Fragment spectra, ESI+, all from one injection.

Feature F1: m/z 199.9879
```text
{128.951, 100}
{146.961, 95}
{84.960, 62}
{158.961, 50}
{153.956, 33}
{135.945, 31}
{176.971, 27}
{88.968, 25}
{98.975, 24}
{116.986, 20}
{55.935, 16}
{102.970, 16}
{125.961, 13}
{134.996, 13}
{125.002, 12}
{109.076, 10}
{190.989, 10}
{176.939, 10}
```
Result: Reads as iron adduct ion (FeC5H8N2O3+). tR 0.2 min.

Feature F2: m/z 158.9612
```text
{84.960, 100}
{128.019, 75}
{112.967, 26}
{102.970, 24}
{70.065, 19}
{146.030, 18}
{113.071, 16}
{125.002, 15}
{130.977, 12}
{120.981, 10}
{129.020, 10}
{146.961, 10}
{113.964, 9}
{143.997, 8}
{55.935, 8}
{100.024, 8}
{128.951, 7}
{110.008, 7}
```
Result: Likely inorganic or metal-containing ion. tR 0.2 min.

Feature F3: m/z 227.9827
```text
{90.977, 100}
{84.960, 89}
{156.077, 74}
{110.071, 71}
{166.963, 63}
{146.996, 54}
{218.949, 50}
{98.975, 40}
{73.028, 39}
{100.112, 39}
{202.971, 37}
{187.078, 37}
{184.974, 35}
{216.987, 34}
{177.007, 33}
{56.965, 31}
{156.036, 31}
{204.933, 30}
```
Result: Likely inorganic or metal-containing ion. This scan alone may not settle the call. tR 0.2 min.

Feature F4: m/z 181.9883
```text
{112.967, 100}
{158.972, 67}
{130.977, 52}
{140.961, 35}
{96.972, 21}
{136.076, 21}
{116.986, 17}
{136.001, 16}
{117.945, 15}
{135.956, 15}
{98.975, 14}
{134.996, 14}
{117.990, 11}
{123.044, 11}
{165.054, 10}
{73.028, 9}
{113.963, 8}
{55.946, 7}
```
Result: Likely inorganic or metal-containing ion. This scan alone may not settle the call. tR 0.2 min.

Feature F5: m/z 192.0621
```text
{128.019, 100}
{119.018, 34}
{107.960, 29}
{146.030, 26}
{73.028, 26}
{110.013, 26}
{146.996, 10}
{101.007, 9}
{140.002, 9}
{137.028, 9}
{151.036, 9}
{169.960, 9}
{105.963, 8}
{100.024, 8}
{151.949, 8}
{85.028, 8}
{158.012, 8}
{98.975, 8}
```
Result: Fragments with one fitting formula: 85.028 C4H5O2+, 73.028 C3H5O2+. tR 0.2 min.

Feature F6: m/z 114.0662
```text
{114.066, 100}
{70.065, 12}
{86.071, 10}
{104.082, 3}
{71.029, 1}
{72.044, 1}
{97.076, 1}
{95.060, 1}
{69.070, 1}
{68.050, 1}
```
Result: Mass differences fit CO to 86.071. Assigned ions: 86.071 C3H8N3+, 72.044 C3H6NO+. Composition C4H8N3O+; not identified further. tR 0.3 min.

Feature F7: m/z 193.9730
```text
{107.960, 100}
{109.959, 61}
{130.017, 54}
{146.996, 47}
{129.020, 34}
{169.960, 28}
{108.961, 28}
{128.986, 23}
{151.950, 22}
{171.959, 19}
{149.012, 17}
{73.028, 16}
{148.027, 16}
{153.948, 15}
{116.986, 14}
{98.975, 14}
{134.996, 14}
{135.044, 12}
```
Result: No annotation. tR 0.3 min.

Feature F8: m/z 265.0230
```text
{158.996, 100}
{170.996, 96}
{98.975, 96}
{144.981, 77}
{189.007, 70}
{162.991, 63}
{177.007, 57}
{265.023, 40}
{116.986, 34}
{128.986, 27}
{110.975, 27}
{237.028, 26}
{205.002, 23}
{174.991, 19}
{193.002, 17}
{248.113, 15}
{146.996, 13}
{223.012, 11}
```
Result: Reads as calcium adduct ion (CaC7H13O8+). tR 0.3 min.

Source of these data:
Source given for the study: built environment
Acquired on: Q Exactive
Material: metal surface swab
Surface location: floor_addIfOfficeOrLab
Setting: teaching building
Extract: 50% ethanol
Method: C18 positive ESI Q Exactive Plus
Data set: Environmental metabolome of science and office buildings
Tags: built environment
